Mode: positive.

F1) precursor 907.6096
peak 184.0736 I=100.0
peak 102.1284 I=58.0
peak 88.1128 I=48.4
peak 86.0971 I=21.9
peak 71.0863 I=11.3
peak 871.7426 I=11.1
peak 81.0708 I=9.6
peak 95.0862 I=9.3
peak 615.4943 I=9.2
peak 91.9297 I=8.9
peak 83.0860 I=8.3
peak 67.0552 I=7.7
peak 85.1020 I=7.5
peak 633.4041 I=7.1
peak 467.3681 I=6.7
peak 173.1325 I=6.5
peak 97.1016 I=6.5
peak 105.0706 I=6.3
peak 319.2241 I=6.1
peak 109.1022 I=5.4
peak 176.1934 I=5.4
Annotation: Low-mass fragments fit 109.1022 C8H13+, 105.0706 C8H9+, 102.1284 C6H16N+, 97.1016 C7H13+, 95.0862 C7H11+, 88.1128 C5H14N+, 86.0971 C5H12N+, 85.1020 C6H13+, 83.0860 C6H11+, 81.0708 C6H9+, 71.0863 C5H11+, 67.0552 C5H7+. No confident formula. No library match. Observed at 918 s.

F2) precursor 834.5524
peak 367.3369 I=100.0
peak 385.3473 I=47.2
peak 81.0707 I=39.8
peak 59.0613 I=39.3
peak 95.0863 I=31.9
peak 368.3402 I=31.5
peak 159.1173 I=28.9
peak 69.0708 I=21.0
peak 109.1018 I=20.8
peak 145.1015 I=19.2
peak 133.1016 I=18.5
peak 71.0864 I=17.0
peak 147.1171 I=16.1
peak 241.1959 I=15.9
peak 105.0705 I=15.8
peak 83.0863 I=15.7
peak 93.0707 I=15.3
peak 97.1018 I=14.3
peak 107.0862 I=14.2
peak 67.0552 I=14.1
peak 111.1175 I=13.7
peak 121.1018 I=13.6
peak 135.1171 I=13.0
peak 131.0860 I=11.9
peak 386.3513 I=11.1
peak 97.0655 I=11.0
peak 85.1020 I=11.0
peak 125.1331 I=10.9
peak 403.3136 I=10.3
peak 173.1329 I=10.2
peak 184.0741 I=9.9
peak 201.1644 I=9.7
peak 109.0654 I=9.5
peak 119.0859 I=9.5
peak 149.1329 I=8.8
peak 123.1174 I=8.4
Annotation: Low-mass fragments fit 133.1016 C10H13+, 131.0860 C10H11+, 125.1331 C9H17+, 123.1174 C9H15+, 121.1018 C9H13+, 119.0859 C9H11+, 111.1175 C8H15+, 109.1018 C8H13+, 107.0862 C8H11+, 105.0705 C8H9+, 97.1018 C7H13+, 95.0863 C7H11+, 93.0707 C7H9+, 85.1020 C6H13+, 83.0863 C6H11+, 81.0707 C6H9+, 71.0864 C5H11+, 69.0708 C5H9+, 67.0552 C5H7+, 59.0613 C2H7N2+. No confident formula. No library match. Observed at 913 s.

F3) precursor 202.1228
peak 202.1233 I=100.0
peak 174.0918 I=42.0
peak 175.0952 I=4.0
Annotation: [M+H]+ of C13H15NO; best candidate, uncertain: 6-ethoxy-2,4-dimethylquinoline, CCOc1ccc2nc(C)cc(C)c2c1. Confidence 0.66. Observed at 920 s.
Peaks:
- m/z 174.0918 C11H12NO+ (loss of C2H4)
- m/z 202.1233 precursor
Chance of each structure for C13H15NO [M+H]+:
- 6-ethoxy-2,4-dimethylquinoline, CCOc1ccc2nc(C)cc(C)c2c1, p=66%
- none of these, p=34%

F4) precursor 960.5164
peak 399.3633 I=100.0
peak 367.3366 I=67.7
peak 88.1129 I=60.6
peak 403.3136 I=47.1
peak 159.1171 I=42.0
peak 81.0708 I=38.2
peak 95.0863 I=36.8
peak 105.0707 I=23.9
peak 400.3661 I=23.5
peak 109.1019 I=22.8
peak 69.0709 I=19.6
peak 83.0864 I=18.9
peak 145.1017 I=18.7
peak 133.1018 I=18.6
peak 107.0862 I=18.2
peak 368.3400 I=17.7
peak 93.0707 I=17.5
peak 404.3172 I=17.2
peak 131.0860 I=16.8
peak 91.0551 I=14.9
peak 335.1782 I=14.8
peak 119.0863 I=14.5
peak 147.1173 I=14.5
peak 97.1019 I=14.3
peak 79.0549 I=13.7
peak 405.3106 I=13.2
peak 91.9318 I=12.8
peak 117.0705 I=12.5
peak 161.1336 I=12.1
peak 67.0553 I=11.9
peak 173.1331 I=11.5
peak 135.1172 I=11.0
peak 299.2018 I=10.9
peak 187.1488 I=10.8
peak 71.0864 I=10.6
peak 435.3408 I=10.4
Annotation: Low-mass fragments fit 161.1336 C12H17+, 147.1173 C11H15+, 145.1017 C11H13+, 135.1172 C10H15+, 133.1018 C10H13+, 131.0860 C10H11+, 119.0863 C9H11+, 117.0705 C9H9+, 109.1019 C8H13+, 107.0862 C8H11+, 105.0707 C8H9+, 97.1019 C7H13+, 95.0863 C7H11+, 93.0707 C7H9+, 91.0551 C7H7+, 88.1129 C5H14N+, 83.0864 C6H11+, 81.0708 C6H9+, 79.0549 C6H7+, 71.0864 C5H11+, 69.0709 C5H9+, 67.0553 C5H7+. No confident formula. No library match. Observed at 914 s.

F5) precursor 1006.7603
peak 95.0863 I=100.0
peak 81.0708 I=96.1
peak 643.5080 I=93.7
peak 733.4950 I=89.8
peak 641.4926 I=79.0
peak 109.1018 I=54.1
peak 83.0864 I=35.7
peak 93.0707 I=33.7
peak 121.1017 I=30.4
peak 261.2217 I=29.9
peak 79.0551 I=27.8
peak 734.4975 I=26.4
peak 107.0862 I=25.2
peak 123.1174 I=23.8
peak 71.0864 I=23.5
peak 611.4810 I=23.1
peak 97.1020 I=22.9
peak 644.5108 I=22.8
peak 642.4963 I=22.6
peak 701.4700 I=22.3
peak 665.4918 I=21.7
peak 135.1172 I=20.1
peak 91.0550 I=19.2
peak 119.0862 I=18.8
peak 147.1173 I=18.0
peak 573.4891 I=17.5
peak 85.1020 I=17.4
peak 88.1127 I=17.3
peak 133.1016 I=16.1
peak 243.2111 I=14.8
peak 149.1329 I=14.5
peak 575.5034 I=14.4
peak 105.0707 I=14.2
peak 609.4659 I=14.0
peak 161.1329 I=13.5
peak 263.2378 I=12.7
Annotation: Low-mass fragments fit 147.1173 C11H15+, 135.1172 C10H15+, 133.1016 C10H13+, 123.1174 C9H15+, 121.1017 C9H13+, 119.0862 C9H11+, 109.1018 C8H13+, 107.0862 C8H11+, 105.0707 C8H9+, 97.1020 C7H13+, 95.0863 C7H11+, 93.0707 C7H9+, 91.0550 C7H7+, 88.1127 C5H14N+, 85.1020 C6H13+, 83.0864 C6H11+, 81.0708 C6H9+, 79.0551 C6H7+, 71.0864 C5H11+. No confident formula. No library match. Observed at 913 s.

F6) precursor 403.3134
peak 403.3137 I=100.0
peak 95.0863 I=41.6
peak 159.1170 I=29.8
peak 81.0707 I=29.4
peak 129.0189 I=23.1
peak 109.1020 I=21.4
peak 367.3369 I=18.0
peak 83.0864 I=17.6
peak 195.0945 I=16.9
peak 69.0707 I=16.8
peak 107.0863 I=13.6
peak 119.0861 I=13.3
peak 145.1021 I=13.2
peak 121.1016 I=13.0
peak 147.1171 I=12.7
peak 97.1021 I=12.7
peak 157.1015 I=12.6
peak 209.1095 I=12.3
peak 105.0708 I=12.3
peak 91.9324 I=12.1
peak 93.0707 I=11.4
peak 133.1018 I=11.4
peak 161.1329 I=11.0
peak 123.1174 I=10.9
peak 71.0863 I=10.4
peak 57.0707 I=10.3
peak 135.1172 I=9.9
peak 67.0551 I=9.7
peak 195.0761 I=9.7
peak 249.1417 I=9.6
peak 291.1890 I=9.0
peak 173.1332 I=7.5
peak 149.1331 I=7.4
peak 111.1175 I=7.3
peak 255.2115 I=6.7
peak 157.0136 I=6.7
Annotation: Mass differences fit HCl to 367.3369. Low-mass fragments fit 149.1331 C11H17+, 145.1021 C11H13+, 135.1172 C10H15+, 133.1018 C10H13+, 123.1174 C9H15+, 121.1016 C9H13+, 119.0861 C9H11+, 111.1175 C8H15+, 109.1020 C8H13+, 107.0863 C8H11+, 105.0708 C8H9+, 97.1021 C7H13+, 95.0863 C7H11+, 93.0707 C7H9+, 83.0864 C6H11+, 81.0707 C6H9+, 71.0863 C5H11+, 69.0707 C5H9+, 67.0551 C5H7+, 57.0707 C4H9+. No confident formula. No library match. Observed at 919 s.

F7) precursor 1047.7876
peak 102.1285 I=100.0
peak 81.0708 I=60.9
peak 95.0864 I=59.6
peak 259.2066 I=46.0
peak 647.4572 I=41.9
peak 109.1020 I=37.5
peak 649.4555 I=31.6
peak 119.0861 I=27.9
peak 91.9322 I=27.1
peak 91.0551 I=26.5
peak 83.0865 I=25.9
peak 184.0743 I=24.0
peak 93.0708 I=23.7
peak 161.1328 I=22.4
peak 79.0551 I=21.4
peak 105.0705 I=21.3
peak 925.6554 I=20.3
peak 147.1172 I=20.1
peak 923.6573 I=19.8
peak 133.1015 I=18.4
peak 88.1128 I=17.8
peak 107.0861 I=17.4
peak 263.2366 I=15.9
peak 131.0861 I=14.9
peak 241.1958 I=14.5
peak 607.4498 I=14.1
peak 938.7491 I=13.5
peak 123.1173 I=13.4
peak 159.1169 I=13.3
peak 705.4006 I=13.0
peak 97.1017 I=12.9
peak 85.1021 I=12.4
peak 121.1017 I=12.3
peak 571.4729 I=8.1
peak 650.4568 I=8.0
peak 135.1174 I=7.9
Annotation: Low-mass fragments fit 135.1174 C10H15+, 133.1015 C10H13+, 131.0861 C10H11+, 123.1173 C9H15+, 121.1017 C9H13+, 119.0861 C9H11+, 109.1020 C8H13+, 107.0861 C8H11+, 105.0705 C8H9+, 102.1285 C6H16N+, 97.1017 C7H13+, 95.0864 C7H11+, 93.0708 C7H9+, 91.0551 C7H7+, 88.1128 C5H14N+, 85.1021 C6H13+, 83.0865 C6H11+, 81.0708 C6H9+, 79.0551 C6H7+. No confident formula. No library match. Observed at 916 s.

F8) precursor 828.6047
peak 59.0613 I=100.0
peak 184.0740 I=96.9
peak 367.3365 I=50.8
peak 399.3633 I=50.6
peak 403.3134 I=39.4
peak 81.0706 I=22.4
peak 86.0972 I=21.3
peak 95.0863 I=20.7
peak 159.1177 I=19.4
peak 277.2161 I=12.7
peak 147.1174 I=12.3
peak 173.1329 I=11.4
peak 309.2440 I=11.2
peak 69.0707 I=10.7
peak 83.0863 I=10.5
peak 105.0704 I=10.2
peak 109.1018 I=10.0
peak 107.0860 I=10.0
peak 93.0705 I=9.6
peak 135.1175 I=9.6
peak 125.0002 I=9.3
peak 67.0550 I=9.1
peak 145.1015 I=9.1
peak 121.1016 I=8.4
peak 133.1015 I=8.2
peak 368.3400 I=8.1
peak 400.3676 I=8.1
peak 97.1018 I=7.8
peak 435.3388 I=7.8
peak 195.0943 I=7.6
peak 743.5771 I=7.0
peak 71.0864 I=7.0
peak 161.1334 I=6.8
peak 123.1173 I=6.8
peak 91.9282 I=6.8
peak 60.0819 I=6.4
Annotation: Low-mass fragments fit 161.1334 C12H17+, 159.1177 C12H15+, 147.1174 C11H15+, 135.1175 C10H15+, 133.1015 C10H13+, 123.1173 C9H15+, 121.1016 C9H13+, 109.1018 C8H13+, 107.0860 C8H11+, 105.0704 C8H9+, 97.1018 C7H13+, 95.0863 C7H11+, 93.0705 C7H9+, 86.0972 C5H12N+, 83.0863 C6H11+, 81.0706 C6H9+, 71.0864 C5H11+, 69.0707 C5H9+, 67.0550 C5H7+, 60.0819 C3H10N+, 59.0613 C2H7N2+. No confident formula. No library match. Observed at 912 s.

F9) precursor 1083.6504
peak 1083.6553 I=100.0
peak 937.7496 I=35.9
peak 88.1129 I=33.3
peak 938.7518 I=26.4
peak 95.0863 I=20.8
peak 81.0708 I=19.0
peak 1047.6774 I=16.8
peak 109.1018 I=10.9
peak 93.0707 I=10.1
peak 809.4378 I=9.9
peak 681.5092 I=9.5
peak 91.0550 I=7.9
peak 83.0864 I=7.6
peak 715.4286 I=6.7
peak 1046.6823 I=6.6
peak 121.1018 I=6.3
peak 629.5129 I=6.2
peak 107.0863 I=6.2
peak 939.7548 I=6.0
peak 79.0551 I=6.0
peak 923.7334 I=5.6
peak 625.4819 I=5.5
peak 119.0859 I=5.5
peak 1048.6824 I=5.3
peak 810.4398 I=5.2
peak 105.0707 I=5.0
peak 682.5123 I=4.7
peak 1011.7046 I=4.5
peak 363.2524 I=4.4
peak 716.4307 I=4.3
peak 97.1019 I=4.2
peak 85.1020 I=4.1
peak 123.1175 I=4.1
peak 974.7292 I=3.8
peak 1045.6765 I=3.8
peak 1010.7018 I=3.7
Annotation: Mass differences fit HCl to 1047.6774. Low-mass fragments fit 123.1175 C9H15+, 121.1018 C9H13+, 119.0859 C9H11+, 109.1018 C8H13+, 107.0863 C8H11+, 105.0707 C8H9+, 97.1019 C7H13+, 95.0863 C7H11+, 93.0707 C7H9+, 91.0550 C7H7+, 88.1129 C5H14N+, 85.1020 C6H13+, 83.0864 C6H11+, 81.0708 C6H9+, 79.0551 C6H7+. No confident formula. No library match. Observed at 916 s.

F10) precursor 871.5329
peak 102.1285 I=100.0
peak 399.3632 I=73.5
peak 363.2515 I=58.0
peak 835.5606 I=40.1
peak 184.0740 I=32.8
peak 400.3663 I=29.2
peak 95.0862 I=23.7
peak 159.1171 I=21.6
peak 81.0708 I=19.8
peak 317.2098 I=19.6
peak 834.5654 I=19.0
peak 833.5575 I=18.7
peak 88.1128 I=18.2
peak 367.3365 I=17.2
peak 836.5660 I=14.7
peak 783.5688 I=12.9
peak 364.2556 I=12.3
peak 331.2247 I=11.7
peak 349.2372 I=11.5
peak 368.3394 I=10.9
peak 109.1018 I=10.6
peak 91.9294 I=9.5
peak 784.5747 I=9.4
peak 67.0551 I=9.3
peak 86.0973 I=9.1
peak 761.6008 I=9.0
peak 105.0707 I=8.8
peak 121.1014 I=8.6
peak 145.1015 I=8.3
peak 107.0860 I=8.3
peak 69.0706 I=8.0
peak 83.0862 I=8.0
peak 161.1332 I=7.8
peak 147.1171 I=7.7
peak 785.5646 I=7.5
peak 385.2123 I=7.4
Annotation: Mass differences fit HCl to 835.5606. Low-mass fragments fit 161.1332 C12H17+, 109.1018 C8H13+, 107.0860 C8H11+, 105.0707 C8H9+, 102.1285 C6H16N+, 95.0862 C7H11+, 88.1128 C5H14N+, 86.0973 C5H12N+, 83.0862 C6H11+, 81.0708 C6H9+, 69.0706 C5H9+, 67.0551 C5H7+. No confident formula. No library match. Observed at 920 s.

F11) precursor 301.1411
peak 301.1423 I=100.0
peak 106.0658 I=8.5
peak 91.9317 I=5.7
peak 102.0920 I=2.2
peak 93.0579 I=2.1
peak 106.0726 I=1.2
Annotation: Tentative composition C16H22NaO4+. This scan alone may not settle the call. Observed at 912 s.

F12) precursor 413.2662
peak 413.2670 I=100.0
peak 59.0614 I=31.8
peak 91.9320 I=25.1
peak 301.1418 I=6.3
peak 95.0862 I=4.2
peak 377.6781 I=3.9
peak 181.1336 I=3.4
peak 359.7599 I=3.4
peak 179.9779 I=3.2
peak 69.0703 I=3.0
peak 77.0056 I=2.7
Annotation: Ion formula C24H38NaO4+; adduct and structure open. This scan alone may not settle the call. Observed at 912 s.

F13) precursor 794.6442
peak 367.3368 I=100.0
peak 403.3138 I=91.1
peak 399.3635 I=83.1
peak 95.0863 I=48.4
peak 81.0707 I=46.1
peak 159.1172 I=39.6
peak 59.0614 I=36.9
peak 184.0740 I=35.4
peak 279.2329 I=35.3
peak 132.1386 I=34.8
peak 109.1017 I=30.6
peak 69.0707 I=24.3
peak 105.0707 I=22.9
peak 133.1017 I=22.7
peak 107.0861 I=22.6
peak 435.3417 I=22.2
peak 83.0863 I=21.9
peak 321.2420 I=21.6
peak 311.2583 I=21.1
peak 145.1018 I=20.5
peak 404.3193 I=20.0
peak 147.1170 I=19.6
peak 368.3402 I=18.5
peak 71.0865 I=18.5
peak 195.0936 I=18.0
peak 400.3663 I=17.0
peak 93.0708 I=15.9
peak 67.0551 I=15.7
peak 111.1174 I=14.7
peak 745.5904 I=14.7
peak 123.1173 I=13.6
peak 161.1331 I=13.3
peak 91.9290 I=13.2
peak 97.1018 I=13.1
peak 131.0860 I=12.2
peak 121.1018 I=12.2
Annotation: Low-mass fragments fit 161.1331 C12H17+, 145.1018 C11H13+, 133.1017 C10H13+, 132.1386 C7H18NO+, 131.0860 C10H11+, 123.1173 C9H15+, 121.1018 C9H13+, 111.1174 C8H15+, 109.1017 C8H13+, 107.0861 C8H11+, 105.0707 C8H9+, 97.1018 C7H13+, 95.0863 C7H11+, 93.0708 C7H9+, 83.0863 C6H11+, 81.0707 C6H9+, 71.0865 C5H11+, 69.0707 C5H9+, 67.0551 C5H7+, 59.0614 C2H7N2+. No confident formula. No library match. Observed at 916 s.

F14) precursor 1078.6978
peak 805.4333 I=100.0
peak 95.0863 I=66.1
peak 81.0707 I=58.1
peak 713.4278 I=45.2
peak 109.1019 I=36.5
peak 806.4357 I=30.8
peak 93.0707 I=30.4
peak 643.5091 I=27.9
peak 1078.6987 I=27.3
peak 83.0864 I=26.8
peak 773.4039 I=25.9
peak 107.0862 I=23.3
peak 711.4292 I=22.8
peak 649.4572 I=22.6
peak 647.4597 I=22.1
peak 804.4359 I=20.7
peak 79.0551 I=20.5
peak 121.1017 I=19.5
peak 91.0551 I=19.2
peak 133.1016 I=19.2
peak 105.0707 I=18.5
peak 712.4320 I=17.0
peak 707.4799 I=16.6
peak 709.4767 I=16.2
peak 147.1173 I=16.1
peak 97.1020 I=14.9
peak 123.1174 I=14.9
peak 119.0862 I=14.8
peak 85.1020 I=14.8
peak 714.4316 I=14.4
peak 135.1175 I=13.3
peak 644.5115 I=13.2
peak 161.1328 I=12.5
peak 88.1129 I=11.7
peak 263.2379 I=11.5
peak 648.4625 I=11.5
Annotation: Low-mass fragments fit 147.1173 C11H15+, 135.1175 C10H15+, 133.1016 C10H13+, 123.1174 C9H15+, 121.1017 C9H13+, 119.0862 C9H11+, 109.1019 C8H13+, 107.0862 C8H11+, 105.0707 C8H9+, 97.1020 C7H13+, 95.0863 C7H11+, 93.0707 C7H9+, 91.0551 C7H7+, 88.1129 C5H14N+, 85.1020 C6H13+, 83.0864 C6H11+, 81.0707 C6H9+, 79.0551 C6H7+. No confident formula. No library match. Observed at 917 s.

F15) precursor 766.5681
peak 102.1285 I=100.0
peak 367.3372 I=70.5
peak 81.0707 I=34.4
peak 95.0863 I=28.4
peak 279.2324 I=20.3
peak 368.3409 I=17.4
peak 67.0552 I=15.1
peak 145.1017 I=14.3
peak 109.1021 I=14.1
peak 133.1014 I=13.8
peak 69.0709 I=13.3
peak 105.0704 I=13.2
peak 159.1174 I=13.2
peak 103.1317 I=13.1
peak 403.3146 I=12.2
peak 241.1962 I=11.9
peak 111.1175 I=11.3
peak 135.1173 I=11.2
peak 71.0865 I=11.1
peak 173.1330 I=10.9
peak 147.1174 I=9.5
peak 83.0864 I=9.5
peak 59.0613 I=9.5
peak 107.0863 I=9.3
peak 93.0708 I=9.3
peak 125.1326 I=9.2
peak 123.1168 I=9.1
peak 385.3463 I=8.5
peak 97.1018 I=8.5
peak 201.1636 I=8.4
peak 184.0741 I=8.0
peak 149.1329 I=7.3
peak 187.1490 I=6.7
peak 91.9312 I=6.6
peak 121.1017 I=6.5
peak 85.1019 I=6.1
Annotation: Low-mass fragments fit 159.1174 C12H15+, 149.1329 C11H17+, 147.1174 C11H15+, 145.1017 C11H13+, 135.1173 C10H15+, 125.1326 C9H17+, 121.1017 C9H13+, 111.1175 C8H15+, 109.1021 C8H13+, 107.0863 C8H11+, 105.0704 C8H9+, 102.1285 C6H16N+, 97.1018 C7H13+, 95.0863 C7H11+, 93.0708 C7H9+, 85.1019 C6H13+, 83.0864 C6H11+, 81.0707 C6H9+, 71.0865 C5H11+, 69.0709 C5H9+, 67.0552 C5H7+, 59.0613 C2H7N2+. No confident formula. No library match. Observed at 913 s.

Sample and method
Sample origin: Homo sapiens
Mass spectrometer: Q-Exactive
Preparation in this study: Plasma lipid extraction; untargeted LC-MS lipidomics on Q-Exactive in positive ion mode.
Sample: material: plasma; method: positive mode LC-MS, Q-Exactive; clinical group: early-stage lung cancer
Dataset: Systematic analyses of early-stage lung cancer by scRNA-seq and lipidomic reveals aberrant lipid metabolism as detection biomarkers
